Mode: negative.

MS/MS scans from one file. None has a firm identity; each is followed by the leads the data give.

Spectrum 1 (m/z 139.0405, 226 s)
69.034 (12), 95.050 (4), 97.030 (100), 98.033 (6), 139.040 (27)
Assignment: C7H7O3-; most likely C7H8O3 as [M-H]-. No structure assigned.
Structure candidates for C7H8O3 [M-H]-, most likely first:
- 0.22 1-(5-hydroxy-3-methylfuran-2-yl)ethanone, CC(=O)c1oc(O)cc1C
- 0.14 2-acetyl-3-hydroxycyclopent-2-en-1-one, CC(=O)C1=C(O)CCC1=O
- 0.03 1-(2-hydroxy-5-methylfuran-3-yl)ethanone, CC(=O)c1cc(C)oc1O
- 0.03 1-(4-hydroxy-2-methylfuran-3-yl)ethanone, CC(=O)c1c(O)coc1C
- 0.58 not listed
Peak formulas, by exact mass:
- 69.034 = C4H5O- (loss of C3H2O2)
- 95.050 = C6H7O- (loss of CO2)
- 97.030 = C5H5O2- (loss of C2H2O)
- 139.040 = C7H7O3- (precursor)

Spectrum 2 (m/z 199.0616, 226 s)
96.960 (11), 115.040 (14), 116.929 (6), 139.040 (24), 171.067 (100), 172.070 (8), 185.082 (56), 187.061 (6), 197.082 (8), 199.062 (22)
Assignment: Ion formula probably C9H11O5-.
Peak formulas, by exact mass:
- 115.040 = C5H7O3- (loss of C4H4O2)
- 139.040 = C7H7O3- (loss of C2H4O2)
- 171.067 = C8H11O4- (loss of CO)
- 199.062 = C9H11O5- (precursor)

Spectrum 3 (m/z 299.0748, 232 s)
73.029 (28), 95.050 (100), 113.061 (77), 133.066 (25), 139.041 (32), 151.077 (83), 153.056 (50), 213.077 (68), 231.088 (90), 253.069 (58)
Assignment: Ion formula probably C11H16NaO8-. This ion alone may not settle the call.
Peak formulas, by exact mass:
- 73.029 = C3H5O2-
- 95.050 = C6H7O-
- 113.061 = C6H9O2- (loss of C5H7NaO6)
- 133.066 = C9H9O- (loss of C2H7NaO7)
- 139.041 = C7H7O3- (loss of C4H9NaO5)
- 151.077 = C9H11O2- (loss of C2H5NaO6)
- 153.056 = C8H9O3- (loss of C3H7NaO5)
- 213.077 = C10H13O5- (loss of CH3NaO3)
- 231.088 = C10H15O6- (loss of CHNaO2)
- 253.069 = C10H14NaO6- (loss of CH2O2)

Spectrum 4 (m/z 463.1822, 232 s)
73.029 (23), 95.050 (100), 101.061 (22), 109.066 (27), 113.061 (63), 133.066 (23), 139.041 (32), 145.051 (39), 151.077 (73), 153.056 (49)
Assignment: Ion formula probably C20H31O12-.
Peak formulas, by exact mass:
- 73.029 = C3H5O2-
- 95.050 = C6H7O-
- 101.061 = C5H9O2-
- 109.066 = C7H9O-
- 113.061 = C6H9O2-
- 133.066 = C9H9O-
- 139.041 = C7H7O3-
- 145.051 = C6H9O4-
- 151.077 = C9H11O2-
- 153.056 = C8H9O3-

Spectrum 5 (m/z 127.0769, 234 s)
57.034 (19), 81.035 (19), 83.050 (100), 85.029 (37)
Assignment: C7H11O2-; most likely C7H12O2 as [M-H]-. No structure assigned.
Structure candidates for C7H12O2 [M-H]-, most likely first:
- 0.30 Cyclohexanecarboxylic acid, O=C(O)C1CCCCC1
- 0.16 2-heptenoic acid, CCCCC=CC(=O)O
- 0.04 2-propan-2-ylcyclopropane-1-carboxylic acid, CC(C)C1CC1C(=O)O
- 0.50 not listed
Peak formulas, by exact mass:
- 57.034 = C3H5O- (loss of C4H6O)
- 81.035 = C5H5O- (loss of C2H6O)
- 83.050 = C5H7O- (loss of C2H4O)
- 85.029 = C4H5O2- (loss of C3H6)

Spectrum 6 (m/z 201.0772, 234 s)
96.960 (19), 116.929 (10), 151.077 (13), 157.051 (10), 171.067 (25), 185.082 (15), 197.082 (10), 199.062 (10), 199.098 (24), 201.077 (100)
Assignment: Ion formula probably C9H13O5-.
Peak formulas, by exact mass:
- 157.051 = C7H9O4- (loss of C2H4O)
- 171.067 = C8H11O4- (loss of CH2O)
- 201.077 = C9H13O5- (precursor)

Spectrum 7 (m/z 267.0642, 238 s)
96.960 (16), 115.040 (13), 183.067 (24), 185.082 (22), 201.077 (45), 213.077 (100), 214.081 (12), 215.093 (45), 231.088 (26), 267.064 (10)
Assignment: Ion formula probably C10H16ClO6-.
Peak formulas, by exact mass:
- 115.040 = C5H7O3- (loss of C5H9ClO3)
- 183.067 = C9H11O4- (loss of CH5ClO2)
- 185.082 = C9H13O4- (loss of CH3ClO2)
- 201.077 = C9H13O5- (loss of CH3ClO)
- 213.077 = C10H13O5- (loss of H3ClO)
- 215.093 = C10H15O5- (loss of HClO)
- 231.088 = C10H15O6- (loss of HCl)
- 267.064 = C10H16ClO6- (precursor)

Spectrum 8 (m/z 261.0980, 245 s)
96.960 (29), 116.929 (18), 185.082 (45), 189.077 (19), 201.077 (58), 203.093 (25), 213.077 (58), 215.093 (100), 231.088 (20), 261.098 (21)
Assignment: Ion formula probably C11H17O7-.
Peak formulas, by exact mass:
- 185.082 = C9H13O4- (loss of C2H4O3)
- 189.077 = C8H13O5- (loss of C3H4O2)
- 201.077 = C9H13O5- (loss of C2H4O2)
- 203.093 = C9H15O5- (loss of C2H2O2)
- 213.077 = C10H13O5- (loss of CH4O2)
- 215.093 = C10H15O5- (loss of CH2O2)
- 231.088 = C10H15O6- (loss of CH2O)
- 261.098 = C11H17O7- (precursor)

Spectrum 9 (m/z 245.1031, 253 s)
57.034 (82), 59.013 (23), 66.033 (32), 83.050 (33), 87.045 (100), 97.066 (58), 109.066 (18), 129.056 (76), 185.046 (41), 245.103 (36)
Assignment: Ion formula probably C11H17O6-.
Peak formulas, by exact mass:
- 57.034 = C3H5O- (loss of C8H12O5)
- 59.013 = C2H3O2- (loss of C9H14O4)
- 83.050 = C5H7O- (loss of C6H10O5)
- 87.045 = C4H7O2- (loss of C7H10O4)
- 97.066 = C6H9O- (loss of C5H8O5)
- 109.066 = C7H9O- (loss of C4H8O5)
- 129.056 = C6H9O3- (loss of C5H8O3)
- 185.046 = C8H9O5- (loss of C3H8O)
- 245.103 = C11H17O6- (precursor)

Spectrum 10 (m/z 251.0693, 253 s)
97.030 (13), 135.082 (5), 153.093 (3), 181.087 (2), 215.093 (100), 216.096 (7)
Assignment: Ion formula probably C10H16ClO5-.
Peak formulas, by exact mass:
- 97.030 = C5H5O2- (loss of C5H11ClO3)
- 135.082 = C9H11O- (loss of CH5ClO4)
- 215.093 = C10H15O5- (loss of HCl)

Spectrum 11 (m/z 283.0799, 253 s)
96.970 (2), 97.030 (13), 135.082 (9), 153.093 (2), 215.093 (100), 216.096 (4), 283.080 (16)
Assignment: C11H16NaO7-; most likely C10H16O5 as [M-H+HCOONa]-. No structure assigned. This ion alone may not settle the call.
Peak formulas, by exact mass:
- 97.030 = C5H5O2- (loss of C6H11NaO5)
- 135.082 = C9H11O- (loss of C2H5NaO6)
- 215.093 = C10H15O5- (loss of CHNaO2)
- 283.080 = C11H16NaO7- (precursor)

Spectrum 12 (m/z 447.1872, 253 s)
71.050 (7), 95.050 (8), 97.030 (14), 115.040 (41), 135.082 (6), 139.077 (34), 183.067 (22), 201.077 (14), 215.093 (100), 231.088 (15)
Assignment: Ion formula probably C20H31O11-.
Peak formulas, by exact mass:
- 71.050 = C4H7O-
- 95.050 = C6H7O-
- 97.030 = C5H5O2-
- 115.040 = C5H7O3-
- 135.082 = C9H11O-
- 139.077 = C8H11O2-
- 183.067 = C9H11O4-
- 201.077 = C9H13O5-
- 215.093 = C10H15O5-
- 231.088 = C10H15O6-

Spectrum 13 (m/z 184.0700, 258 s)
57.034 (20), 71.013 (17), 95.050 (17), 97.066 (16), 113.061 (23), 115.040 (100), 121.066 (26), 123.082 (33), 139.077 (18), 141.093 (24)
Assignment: C9H11O4-; most likely C9H12O4 as [M-H]-. No structure assigned. The selected precursor is its M+1 isotope peak.

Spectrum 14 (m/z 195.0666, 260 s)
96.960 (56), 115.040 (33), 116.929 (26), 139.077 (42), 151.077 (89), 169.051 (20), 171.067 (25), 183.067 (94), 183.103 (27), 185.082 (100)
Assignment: Composition C10H11O4-; not identified further.
Peak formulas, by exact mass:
- 115.040 = C5H7O3- (loss of C5H4O)
- 139.077 = C8H11O2- (loss of C2O2)
- 151.077 = C9H11O2- (loss of CO2)
- 169.051 = C8H9O4- (loss of C2H2)

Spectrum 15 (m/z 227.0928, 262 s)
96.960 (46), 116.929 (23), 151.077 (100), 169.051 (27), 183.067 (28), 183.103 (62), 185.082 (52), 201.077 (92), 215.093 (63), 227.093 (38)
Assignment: Ion formula probably C11H15O5-.
Peak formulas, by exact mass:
- 151.077 = C9H11O2- (loss of C2H4O3)
- 169.051 = C8H9O4- (loss of C3H6O)
- 183.067 = C9H11O4- (loss of C2H4O)
- 183.103 = C10H15O3- (loss of CO2)
- 185.082 = C9H13O4- (loss of C2H2O)
- 201.077 = C9H13O5- (loss of C2H2)
- 227.093 = C11H15O5- (precursor)
